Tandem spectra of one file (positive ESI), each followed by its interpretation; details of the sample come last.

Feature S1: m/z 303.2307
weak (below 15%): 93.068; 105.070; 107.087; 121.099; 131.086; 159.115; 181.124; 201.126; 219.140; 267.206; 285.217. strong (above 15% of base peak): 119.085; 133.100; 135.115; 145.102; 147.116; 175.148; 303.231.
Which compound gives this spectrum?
Composition C20H31O2+; not identified further. Elutes at 427 s.

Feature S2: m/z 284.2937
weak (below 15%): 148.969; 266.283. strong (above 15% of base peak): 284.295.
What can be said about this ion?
Tentative composition C18H38NO+. A better scan would help confirm this. Elutes at 567 s.
Peak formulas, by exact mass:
266.283 C18H36N+ (loss of H2O)
284.295 C18H38NO+ (precursor)

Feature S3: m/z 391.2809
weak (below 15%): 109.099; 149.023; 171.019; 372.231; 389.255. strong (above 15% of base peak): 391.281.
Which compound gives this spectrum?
Composition C22H40NaO4+; not identified further. Elutes at 568 s.

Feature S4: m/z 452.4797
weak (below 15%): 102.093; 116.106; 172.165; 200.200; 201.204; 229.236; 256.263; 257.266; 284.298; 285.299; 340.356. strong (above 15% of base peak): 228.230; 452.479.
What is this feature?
Composition C30H62NO+; not identified further. A better scan would help confirm this. Elutes at 725 s.

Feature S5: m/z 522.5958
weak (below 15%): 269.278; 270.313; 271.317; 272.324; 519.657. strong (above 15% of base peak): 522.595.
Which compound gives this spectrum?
Composition C36H76N+; not identified further. Elutes at 732 s.

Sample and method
Species named by the depositors: Alcyonacea
MS platform: maXis 4G
Preparation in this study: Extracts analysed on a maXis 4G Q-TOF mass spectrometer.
Study design: Extracts of coral samples and some cyanobacterial collections were profiled by LC-MS/MS for a GNPS molecular networking survey.
Method: maXis 4G, LC-MS/MS
Study: SIO coral
MassIVE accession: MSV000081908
